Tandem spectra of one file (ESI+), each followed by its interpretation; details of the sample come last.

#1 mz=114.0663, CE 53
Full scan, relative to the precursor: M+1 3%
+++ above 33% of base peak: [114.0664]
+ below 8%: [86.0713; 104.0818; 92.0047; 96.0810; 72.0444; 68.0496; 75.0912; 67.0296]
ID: Composition C4H8N3O+; not identified further. RT 10.8 min.

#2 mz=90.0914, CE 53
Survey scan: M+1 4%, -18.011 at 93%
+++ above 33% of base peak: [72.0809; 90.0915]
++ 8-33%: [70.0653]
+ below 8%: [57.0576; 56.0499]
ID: [M+H]+ of C4H11NO, probably Dimethylethanolamine, CN(C)CCO. Class: Organonitrogen compounds. (p = 0.77). RT 10.8 min.
Fragment ions: m/z 72.0809 C4H10N+ (loss of H2O); m/z 90.0915 C4H12NO+ precursor
Ranked candidates for C4H11NO [M+H]+: 77% Dimethylethanolamine, CN(C)CCO; 23% other

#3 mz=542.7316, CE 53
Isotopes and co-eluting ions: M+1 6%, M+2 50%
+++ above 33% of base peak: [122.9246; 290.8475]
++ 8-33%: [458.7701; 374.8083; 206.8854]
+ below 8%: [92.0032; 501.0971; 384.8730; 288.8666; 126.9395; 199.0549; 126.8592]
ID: Likely inorganic or metal-containing ion. A better scan would help confirm this. (p = 0.78). RT 10.8 min.

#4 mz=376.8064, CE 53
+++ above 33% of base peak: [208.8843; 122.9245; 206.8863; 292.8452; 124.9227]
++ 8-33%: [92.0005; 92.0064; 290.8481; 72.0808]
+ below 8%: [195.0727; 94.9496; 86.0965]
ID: Likely inorganic or metal-containing ion. (p = 0.80). RT 10.8 min.

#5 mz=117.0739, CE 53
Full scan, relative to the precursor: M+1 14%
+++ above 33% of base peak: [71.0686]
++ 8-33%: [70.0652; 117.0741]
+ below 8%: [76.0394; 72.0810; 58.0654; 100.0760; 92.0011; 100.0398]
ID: Composition C5H10NO2+; not identified further. The selected precursor is its M+1 isotope peak. RT 10.8 min.

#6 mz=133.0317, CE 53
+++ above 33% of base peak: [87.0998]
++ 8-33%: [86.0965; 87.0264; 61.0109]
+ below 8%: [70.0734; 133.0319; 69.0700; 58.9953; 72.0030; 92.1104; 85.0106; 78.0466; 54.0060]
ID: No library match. Formula: undetermined. The spectrum may be mixed. RT 10.8 min.

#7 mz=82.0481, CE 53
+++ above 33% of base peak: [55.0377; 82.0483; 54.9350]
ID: Composition C4H5N2+; not identified further. The selected precursor is its M+1 isotope peak. The spectrum may be mixed. RT 10.8 min.

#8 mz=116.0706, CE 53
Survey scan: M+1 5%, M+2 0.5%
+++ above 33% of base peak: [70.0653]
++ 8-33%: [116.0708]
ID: C5H10NO2+; most likely C5H9NO2 as [M+H]+. No structure assigned. Class: Carboxylic acids and derivatives. A better scan would help confirm this. (p = 0.78). RT 10.9 min.
Fragment ions: m/z 70.0653 C4H8N+ (loss of CH2O2); m/z 116.0708 C5H10NO2+ precursor
Ranked candidates for C5H9NO2 [M+H]+: 31% Proline, O=C(O)C1CCCN1; 69% other

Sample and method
Organism: Mus musculus
Instrument: Thermo Q Exactive Orbitrap
Sample metadata: time: 4 h after injection; material: duodenum intestinal content; treatment: vehicle (saline); treatment group: Vehicle; sample source: Intestinal content
Project: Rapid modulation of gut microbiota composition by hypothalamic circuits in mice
